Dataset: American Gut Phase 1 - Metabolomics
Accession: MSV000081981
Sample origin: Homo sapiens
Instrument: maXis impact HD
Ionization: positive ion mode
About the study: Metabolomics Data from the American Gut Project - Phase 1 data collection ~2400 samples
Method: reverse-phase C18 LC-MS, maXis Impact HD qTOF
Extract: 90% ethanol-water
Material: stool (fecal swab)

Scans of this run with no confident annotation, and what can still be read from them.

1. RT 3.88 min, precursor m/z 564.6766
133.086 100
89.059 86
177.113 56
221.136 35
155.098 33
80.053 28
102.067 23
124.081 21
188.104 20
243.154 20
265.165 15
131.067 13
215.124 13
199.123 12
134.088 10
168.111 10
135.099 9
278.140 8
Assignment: Small ions: 133.086 C6H13O3+, 89.059 C4H9O2+. No formula scored well. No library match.

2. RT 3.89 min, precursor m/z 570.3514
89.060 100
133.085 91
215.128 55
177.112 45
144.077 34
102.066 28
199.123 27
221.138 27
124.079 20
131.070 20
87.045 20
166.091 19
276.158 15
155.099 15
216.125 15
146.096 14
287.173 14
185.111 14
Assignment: Best ion formula, uncertain: C30H53NO7P+. A better scan would help confirm this. Estimated probability 0.69.
Peaks:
276.158 C16H22NO3+
215.128 C11H19O4+
146.096 C10H12N+
131.070 C6H11O3+
87.045 C4H7O2+

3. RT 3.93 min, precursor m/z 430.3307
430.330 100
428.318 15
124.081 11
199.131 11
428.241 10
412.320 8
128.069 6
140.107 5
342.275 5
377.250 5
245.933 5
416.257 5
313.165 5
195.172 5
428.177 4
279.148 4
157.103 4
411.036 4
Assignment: Best ion formula, uncertain: C27H44NO3+.

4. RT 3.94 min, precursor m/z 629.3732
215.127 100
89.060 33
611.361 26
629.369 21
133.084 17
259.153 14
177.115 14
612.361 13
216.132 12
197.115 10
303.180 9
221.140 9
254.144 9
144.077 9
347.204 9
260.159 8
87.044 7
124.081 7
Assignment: C29H57O14+; most likely C29H56O14 as [M+H]+. No structure assigned. A better scan would help confirm this. Estimated probability 0.75.
Peaks:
629.369 precursor
611.361 C29H55O13+
347.204 C17H31O7+
303.180 C15H27O6+
259.153 C13H23O5+
215.127 C11H19O4+
89.060 C4H9O2+
87.044 C4H7O2+
Structure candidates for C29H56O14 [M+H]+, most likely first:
C#CCOCCOCCOCCOCCOCCOCCOCCOCCOCCOCCOCCOCCOCCO: 35%
something else: 65%

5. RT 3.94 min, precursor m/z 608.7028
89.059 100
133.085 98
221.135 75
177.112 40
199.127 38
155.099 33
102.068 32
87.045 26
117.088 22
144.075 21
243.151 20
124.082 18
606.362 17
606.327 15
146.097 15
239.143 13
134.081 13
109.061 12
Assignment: Small ions: 146.097 C10H12N+, 134.081 C5H12NO3+, 89.059 C4H9O2+. No formula scored well. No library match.

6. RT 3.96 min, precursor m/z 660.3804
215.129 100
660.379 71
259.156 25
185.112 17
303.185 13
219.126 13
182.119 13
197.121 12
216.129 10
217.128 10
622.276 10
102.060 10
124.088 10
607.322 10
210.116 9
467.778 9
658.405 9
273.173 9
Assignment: Best ion formula, uncertain: C27H59NNaO15+. Another ion of the same compound would help confirm this. Estimated probability 0.64.
Peaks:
660.379 precursor
259.156 C16H21NO2+•
219.126 C13H17NO2+•
197.121 C14H15N+•

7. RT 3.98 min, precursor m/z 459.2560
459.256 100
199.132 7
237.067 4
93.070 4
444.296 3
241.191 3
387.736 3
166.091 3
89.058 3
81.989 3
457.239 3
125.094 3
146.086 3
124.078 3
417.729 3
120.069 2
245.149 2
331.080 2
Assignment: Small ions: 93.070 C7H9+. No formula scored well. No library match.

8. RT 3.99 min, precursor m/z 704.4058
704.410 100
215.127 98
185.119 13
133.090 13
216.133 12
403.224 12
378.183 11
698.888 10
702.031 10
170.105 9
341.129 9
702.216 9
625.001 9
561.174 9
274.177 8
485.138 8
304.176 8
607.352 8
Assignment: No formula scored well. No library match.
